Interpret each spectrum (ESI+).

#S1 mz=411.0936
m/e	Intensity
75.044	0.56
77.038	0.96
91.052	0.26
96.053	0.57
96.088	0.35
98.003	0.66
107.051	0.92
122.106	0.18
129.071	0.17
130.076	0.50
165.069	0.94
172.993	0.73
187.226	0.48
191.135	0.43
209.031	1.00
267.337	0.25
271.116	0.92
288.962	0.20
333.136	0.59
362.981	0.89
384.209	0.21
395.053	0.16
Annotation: Reads as siloxane background ion. This scan alone may not settle the call. Estimated probability 0.93. Retention time: 210 s.

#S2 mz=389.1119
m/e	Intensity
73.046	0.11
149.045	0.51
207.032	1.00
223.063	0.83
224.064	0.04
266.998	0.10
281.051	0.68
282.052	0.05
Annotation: Reads as siloxane background ion. Estimated probability 0.95. Retention time: 211 s.

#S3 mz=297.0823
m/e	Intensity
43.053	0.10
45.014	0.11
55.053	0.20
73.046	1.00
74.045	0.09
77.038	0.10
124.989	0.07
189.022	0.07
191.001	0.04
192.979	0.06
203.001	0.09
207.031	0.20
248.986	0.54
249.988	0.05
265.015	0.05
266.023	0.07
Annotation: Reads as siloxane background ion. Estimated probability 0.95. Retention time: 211 s.

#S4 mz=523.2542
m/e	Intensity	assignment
43.017	0.88	C2H3O+
43.054	1.00	C3H7+
71.085	0.50	C5H11+
125.059	0.13	C7H9O2+
128.061	0.13	C10H8+•
143.085	0.78	C11H11+
145.064	0.13	C10H9O+
147.080	0.38	C10H11O+
160.088	0.51	C11H12O+•
161.096	0.61	C11H13O+
171.080	0.28	C12H11O+
172.088	0.13	C12H12O+•
185.095	0.17	C13H13O+
189.090	0.75	C12H13O2+
199.075	0.24	C13H11O2+
203.106	0.15	C13H15O2+
205.085	0.29	C12H13O3+
207.101	0.15	C12H15O3+
213.091	0.24	C14H13O2+
217.085	0.13	C13H13O3+
231.101	0.38	C14H15O3+
251.091	0.26	C13H15O5+
Annotation: Best ion formula, uncertain: C27H39O10+. Estimated probability 0.80. Retention time: 214 s.

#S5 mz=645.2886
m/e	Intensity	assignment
43.017	0.29	C2H3O+
43.054	0.16	C3H7+
71.085	0.18	C5H11+
83.049	0.40	C5H7O+
99.080	0.22	C6H11O+
143.085	0.46	C11H11+
147.080	0.15	C10H11O+
160.088	0.13	C11H12O+•
161.096	0.50	C11H13O+
171.080	0.28	C12H11O+
173.097	0.13
189.090	1.00	C12H13O2+
205.085	0.22	C12H13O3+
213.091	0.50	C14H13O2+
215.106	0.15	C14H15O2+
231.101	0.57	C14H15O3+
237.089	0.18
241.085	0.15	C15H13O3+
253.083	0.13	C14H14NaO3+
277.107	0.18	C15H17O5+
281.150	0.19	C17H22NaO2+
309.144	0.15	C18H22NaO3+
Annotation: Tentatively thapsigargicin, CC=C(C)C(=O)OC1C(C)=C2C(C1OC(=O)CCCCC)C(C)(OC(C)=O)CC(OC(=O)CCC)C1(O)C2OC(=O)C1(C)O or a related isomer (C32H46O12, [M+Na]+). This ion alone may not settle the call. Estimated probability 0.51. Retention time: 215 s.

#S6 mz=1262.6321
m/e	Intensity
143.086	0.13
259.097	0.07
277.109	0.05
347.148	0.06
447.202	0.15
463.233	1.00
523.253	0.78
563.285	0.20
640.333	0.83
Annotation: Best ion formula, uncertain: C64H96NO24+. This ion alone may not settle the call. Much of the strong signal is not assigned to this ion. Retention time: 216 s.

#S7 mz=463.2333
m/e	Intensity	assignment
43.017	0.42	C2H3O+
43.053	1.00	C3H7+
71.084	0.21	C5H11+
115.053	0.13
117.070	0.18	C9H9+
125.058	0.19
135.080	0.13	C9H11O+
141.068	0.14
155.052	0.13
160.088	0.26	C11H12O+•
161.096	0.26	C11H13O+
171.079	0.17	C12H11O+
173.057	0.18
179.103	0.13
185.094	0.29	C13H13O+
187.077	0.13
188.084	0.24	C12H12O2+•
189.090	0.65	C12H13O2+
194.020	0.13	C9H6O5+•
199.075	0.13	C13H11O2+
215.068	0.14
251.092	0.24	C13H15O5+
Annotation: Best ion formula, uncertain: C25H35O8+. This scan alone may not settle the call. Estimated probability 0.80. Retention time: 217 s.

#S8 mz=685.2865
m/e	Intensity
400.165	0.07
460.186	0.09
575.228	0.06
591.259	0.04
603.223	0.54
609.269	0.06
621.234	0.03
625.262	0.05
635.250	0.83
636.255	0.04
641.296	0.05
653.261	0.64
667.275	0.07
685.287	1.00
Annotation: Formula candidates: C36H45O13+ (score 0.63, explains 95%). Top candidate: [M+H]+ of C36H44O13. Under C36H45O13+: fragment formulas: 667.275 C36H43O12+, 653.261 C35H41O12+, 641.296 C35H45O11+, 635.250 C35H39O11+, 625.262 C34H41O11+, 621.234 C34H37O11+, 609.269 C34H41O10+, 603.223 C34H35O10+, 591.259 C34H39O9+, 575.228 C33H35O9+. Losses from the precursor: CH4O to 653.261. Retention time: 218 s.

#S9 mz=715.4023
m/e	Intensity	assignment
41.038	0.02	C3H5+
81.070	0.02	C6H9+
84.090	0.02
91.039	0.03	C3H7O3+
97.028	0.04	C5H5O2+
107.086	0.02	C8H11+
121.101	0.03	C9H13+
135.115	0.02
207.137	0.02	C13H19O2+
247.131	0.06
281.129	0.02
307.225	0.05
335.256	0.02
437.178	0.05
465.209	0.16
491.261	0.34
492.263	0.02
519.292	0.02
530.150	0.02
532.173	0.03
623.283	0.02
715.402	1.00	C38H60NaO11+ precursor
Annotation: Likely formula C38H60O11 ([M+Na]+, ion C38H60NaO11+). Estimated probability 0.81. Retention time: 218 s.

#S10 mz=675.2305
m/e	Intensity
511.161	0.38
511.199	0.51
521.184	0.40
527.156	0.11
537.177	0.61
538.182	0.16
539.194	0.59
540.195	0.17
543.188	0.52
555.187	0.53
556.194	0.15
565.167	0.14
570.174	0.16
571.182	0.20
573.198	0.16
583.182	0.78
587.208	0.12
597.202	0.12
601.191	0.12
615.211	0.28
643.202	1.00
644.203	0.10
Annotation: Losses from the precursor: CH4O to 643.202, C2H4O2 to 615.211, C5H8O4 to 543.188. Retention time: 219 s.

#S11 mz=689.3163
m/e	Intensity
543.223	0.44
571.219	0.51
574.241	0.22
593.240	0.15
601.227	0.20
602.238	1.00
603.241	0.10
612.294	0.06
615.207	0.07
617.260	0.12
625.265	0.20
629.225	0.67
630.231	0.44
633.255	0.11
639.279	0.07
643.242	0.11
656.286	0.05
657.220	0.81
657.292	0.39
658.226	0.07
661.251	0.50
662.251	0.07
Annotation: Losses from the precursor: CH4O to 657.292, C4H8 to 633.255. Retention time: 219 s.

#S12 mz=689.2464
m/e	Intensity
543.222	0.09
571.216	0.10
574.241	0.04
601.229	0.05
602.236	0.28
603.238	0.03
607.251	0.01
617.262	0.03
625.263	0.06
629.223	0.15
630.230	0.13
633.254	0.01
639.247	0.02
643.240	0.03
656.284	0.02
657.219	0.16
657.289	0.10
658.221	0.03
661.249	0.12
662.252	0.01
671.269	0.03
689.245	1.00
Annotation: Formula candidates: C34H41O15+ (score 0.45, explains 84%). Losses from the precursor: CO to 661.249, CH4O to 657.219, C2H4O2 to 629.223. Retention time: 221 s.

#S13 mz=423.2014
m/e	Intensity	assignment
41.038	0.08	C3H5+
43.017	0.05	C2H3O+
43.054	1.00	C3H7+
71.085	0.64	C5H11+
99.080	0.14	C6H11O+
105.068	0.05
133.065	0.10	C9H9O+
137.060	0.05	C8H9O2+
Annotation: Best ion formula, uncertain: C22H31O8+. This scan alone may not settle the call. Estimated probability 0.76. Retention time: 225 s.

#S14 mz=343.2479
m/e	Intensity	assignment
81.069	0.04	C6H9+
149.132	0.03	C11H17+
151.112	0.03	C10H15O+
205.195	0.05	C15H25+
223.205	0.06	C15H27O+
269.212	0.42	C16H29O3+ (C3H6O2 lost)
325.238	0.70	C19H33O4+ (H2O lost)
326.242	0.03
343.248	1.00	C19H35O5+ precursor
Annotation: Likely formula C19H34O5 ([M+H]+, ion C19H35O5+). Estimated probability 0.80. Retention time: 225 s.
Structure candidates for C19H34O5 [M+H]+, most likely first: 0.14 2-(hydroxymethyl)-1,4-dioxacycloicosane-5,20-dione, O=C1CCCCCCCCCCCCCCC(=O)OC(CO)CO1; 0.05 3-hydroxy-1,5-dioxacyclohenicosane-6,21-dione, O=C1CCCCCCCCCCCCCCC(=O)OCC(O)CO1; 0.81 not listed

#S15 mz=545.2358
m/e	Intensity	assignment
43.054	0.13	C3H7+
55.054	0.67	C4H7+
71.085	0.35	C5H11+
83.049	1.00	C5H7O+
99.080	0.55	C6H11O+
133.064	0.04	C9H9O+
179.069	0.05	C10H11O3+
191.069	0.05	C11H11O3+
209.114	0.23	C10H18NaO3+
Annotation: [M+Na]+ of C27H38O10; best candidate, uncertain: Neohelmanthicin C, CC=C(C)C(=O)OC(c1cc(OC)c2c(c1)OCO2)C(C)OC(=O)C(C)(O)C(C)OC(=O)CCCCC. Estimated probability 0.58. Retention time: 226 s.
Structure candidates for C27H38O10 [M+Na]+, most likely first: 0.58 Neohelmanthicin C, CC=C(C)C(=O)OC(c1cc(OC)c2c(c1)OCO2)C(C)OC(=O)C(C)(O)C(C)OC(=O)CCCCC; 0.42 not listed

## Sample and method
Source: Thapsia garganica
Preparation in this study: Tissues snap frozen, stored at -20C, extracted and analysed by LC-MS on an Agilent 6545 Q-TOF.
Data set: Thapsia Chemical Defense
Tags: Thapsia, Chemical defense, Thapsigargin, Nortrilobolide
